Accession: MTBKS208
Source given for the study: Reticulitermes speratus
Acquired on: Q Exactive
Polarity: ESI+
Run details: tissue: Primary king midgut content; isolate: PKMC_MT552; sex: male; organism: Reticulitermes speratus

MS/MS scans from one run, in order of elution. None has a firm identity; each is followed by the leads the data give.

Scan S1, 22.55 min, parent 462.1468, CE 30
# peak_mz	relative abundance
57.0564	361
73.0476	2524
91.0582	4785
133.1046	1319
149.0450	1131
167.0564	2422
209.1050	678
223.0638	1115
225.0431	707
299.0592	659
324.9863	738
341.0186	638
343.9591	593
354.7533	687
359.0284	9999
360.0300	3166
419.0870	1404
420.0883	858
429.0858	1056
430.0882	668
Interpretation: Reads as siloxane background ion.

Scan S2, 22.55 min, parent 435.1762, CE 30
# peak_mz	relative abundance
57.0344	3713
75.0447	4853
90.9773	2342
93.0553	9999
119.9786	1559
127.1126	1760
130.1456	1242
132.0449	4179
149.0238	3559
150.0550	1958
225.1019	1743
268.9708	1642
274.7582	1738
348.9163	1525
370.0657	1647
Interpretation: Tentative composition C21H27N2O8+. This ion alone may not settle the call.
Peak formulas, by exact mass: 57.0344 C3H5O+; 75.0447 C3H7O2+; 93.0553 C3H9O3+; 127.1126 C8H15O+; 132.0449 C8H6NO+; 149.0238 C8H5O3+; 150.0550 C8H8NO2+; 225.1019 C14H13N2O+

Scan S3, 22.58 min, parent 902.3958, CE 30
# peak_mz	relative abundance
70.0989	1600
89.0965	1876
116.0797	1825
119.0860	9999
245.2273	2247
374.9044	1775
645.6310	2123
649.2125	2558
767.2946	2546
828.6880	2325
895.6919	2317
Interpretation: No annotation.

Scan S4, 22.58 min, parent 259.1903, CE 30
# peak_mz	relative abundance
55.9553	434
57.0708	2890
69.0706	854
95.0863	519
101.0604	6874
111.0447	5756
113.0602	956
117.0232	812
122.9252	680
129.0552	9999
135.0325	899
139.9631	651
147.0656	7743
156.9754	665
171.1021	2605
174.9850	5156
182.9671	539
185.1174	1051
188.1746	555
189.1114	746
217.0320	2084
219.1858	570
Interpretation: Tentatively dibutyladipate, CCCCOC(=O)CCCCC(=O)OCCCC (C14H26O4, [M+H]+). Likely class: Fatty Acyls.
Structure candidates for C14H26O4 [M+H]+, most likely first: 0.55 dibutyladipate, CCCCOC(=O)CCCCC(=O)OCCCC; 0.19 Diisobutyl adipate, CC(C)COC(=O)CCCCC(=O)OCC(C)C; 0.26 not listed
Peak formulas, by exact mass: 57.0708 C4H9+; 69.0706 C5H9+; 95.0863 C7H11+; 101.0604 C5H9O2+; 111.0447 C6H7O2+; 113.0602 C6H9O2+; 129.0552 C6H9O3+; 147.0656 C6H11O4+; 171.1021 C9H15O3+ loss of C5H12O; 185.1174 C10H17O3+ loss of C4H10O

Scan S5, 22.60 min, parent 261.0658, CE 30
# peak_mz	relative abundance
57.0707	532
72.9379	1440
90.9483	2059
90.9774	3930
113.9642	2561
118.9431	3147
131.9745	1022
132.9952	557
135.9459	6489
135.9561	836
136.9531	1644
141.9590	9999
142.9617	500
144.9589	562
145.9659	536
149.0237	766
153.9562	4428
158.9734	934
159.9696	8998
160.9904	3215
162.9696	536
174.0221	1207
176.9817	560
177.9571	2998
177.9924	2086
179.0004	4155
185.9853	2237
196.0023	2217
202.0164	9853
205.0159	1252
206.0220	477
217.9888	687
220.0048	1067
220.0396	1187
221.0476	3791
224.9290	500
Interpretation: Likely iron adduct ion: FeC9H19NO4+.

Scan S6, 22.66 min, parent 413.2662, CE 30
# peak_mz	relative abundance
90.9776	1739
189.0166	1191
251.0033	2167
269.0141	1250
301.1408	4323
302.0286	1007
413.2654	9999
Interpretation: Tentative composition C24H38NaO4+.

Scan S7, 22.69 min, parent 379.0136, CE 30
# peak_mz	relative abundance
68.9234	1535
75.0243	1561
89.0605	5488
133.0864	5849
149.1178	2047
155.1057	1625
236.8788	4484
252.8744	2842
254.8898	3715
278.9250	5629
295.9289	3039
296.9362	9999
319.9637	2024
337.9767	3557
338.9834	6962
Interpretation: Reads as inorganic or metal-containing ion.

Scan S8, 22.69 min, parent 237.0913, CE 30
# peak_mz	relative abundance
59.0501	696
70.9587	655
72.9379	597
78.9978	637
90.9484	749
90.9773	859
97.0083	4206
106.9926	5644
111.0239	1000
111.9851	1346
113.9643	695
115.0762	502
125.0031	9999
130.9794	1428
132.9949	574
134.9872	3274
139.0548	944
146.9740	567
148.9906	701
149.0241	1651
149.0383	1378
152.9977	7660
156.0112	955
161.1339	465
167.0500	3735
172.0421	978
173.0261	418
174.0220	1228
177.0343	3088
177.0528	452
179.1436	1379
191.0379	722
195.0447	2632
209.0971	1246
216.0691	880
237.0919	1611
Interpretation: Neutral losses: CO to 209.0971, C3H6 to 195.0447.

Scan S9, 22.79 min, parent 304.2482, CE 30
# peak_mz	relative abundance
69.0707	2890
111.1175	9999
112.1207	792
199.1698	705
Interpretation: [M+NH4]+ of C16H30O4, probably 2,2,4-Trimethyl-1,3-pentadienol diisobutyrate, CC(C)C(=O)OCC(C)(C)C(OC(=O)C(C)C)C(C)C. Likely class: Carboxylic acids and derivatives.
Structure candidates for C16H30O4 [M+NH4]+, most likely first: 0.87 2,2,4-Trimethyl-1,3-pentadienol diisobutyrate, CC(C)C(=O)OCC(C)(C)C(OC(=O)C(C)C)C(C)C; 0.04 (3-butanoyloxy-2,2,4-trimethylpentyl) butanoate, CCCC(=O)OCC(C)(C)C(OC(=O)CCC)C(C)C; 0.09 not listed
Peak formulas, by exact mass: 69.0707 C5H9+; 111.1175 C8H15+; 199.1698 C12H23O2+

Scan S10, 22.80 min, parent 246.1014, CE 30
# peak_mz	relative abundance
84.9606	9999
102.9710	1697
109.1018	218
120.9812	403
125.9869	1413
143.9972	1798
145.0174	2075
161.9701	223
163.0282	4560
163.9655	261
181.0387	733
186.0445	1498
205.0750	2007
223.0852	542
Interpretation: Likely calcium adduct ion: CaC9H20NO4+.

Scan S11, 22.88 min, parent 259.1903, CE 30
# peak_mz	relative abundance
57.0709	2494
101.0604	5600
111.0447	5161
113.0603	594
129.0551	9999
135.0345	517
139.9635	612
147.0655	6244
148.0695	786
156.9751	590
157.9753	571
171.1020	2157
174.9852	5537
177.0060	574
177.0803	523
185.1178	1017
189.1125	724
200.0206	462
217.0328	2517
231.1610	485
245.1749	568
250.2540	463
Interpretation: Tentatively dibutyladipate, CCCCOC(=O)CCCCC(=O)OCCCC (C14H26O4, [M+H]+). Likely class: Fatty Acyls.
Structure candidates for C14H26O4 [M+H]+, most likely first: 0.54 dibutyladipate, CCCCOC(=O)CCCCC(=O)OCCCC; 0.19 Diisobutyl adipate, CC(C)COC(=O)CCCCC(=O)OCC(C)C; 0.27 not listed
Peak formulas, by exact mass: 57.0709 C4H9+; 101.0604 C5H9O2+; 111.0447 C6H7O2+; 113.0603 C6H9O2+; 129.0551 C6H9O3+; 147.0655 C6H11O4+; 171.1020 C9H15O3+ loss of C5H12O; 185.1178 C10H17O3+ loss of C4H10O; 189.1125 C9H17O4+ loss of C5H10; 245.1749 C13H25O4+ loss of CH2

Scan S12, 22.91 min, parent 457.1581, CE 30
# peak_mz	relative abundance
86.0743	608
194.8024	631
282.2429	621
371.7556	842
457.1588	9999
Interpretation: Composition C21H26N2NaO8+; not identified further. This ion alone may not settle the call.

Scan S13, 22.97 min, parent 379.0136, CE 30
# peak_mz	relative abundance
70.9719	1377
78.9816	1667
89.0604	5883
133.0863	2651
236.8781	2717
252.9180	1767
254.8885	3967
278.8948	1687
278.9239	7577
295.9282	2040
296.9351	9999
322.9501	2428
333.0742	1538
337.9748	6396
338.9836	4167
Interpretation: Reads as inorganic or metal-containing ion.

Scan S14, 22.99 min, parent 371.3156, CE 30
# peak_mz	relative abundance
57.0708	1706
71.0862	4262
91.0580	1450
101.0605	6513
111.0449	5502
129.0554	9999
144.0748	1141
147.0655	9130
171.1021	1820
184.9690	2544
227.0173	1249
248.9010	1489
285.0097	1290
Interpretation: [M+H]+ of C22H42O4, probably Di(2-ethylhexyl) adipate, CCCCC(CC)COC(=O)CCCCC(=O)OCC(CC)CCCC. Likely class: Fatty Acyls.
Structure candidates for C22H42O4 [M+H]+, most likely first: 0.86 Di(2-ethylhexyl) adipate, CCCCC(CC)COC(=O)CCCCC(=O)OCC(CC)CCCC; 0.14 not listed
Peak formulas, by exact mass: 57.0708 C4H9+; 71.0862 C5H11+; 101.0605 C5H9O2+; 111.0449 C6H7O2+; 129.0554 C6H9O3+; 147.0655 C6H11O4+; 171.1021 C9H15O3+

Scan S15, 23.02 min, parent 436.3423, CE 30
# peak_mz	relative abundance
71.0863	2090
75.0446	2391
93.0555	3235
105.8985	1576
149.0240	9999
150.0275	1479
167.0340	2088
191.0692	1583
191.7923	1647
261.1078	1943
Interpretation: Tentative composition C26H46NO4+. Likely class: Benzene and substituted derivatives.
Structure candidates for C26H42O4 [M+NH4]+, most likely first: 0.11 Dinonyl phthalate, CCCCCCCCCOC(=O)c1ccccc1C(=O)OCCCCCCCCC; 0.03 Di(2,6-dimethyl-4-heptyl) phthalate, CC(C)CC(CC(C)C)OC(=O)c1ccccc1C(=O)OC(CC(C)C)CC(C)C; 0.86 not listed
Peak formulas, by exact mass: 71.0863 C5H11+; 75.0446 C3H7O2+; 93.0555 C3H9O3+; 149.0240 C8H5O3+; 167.0340 C8H7O4+
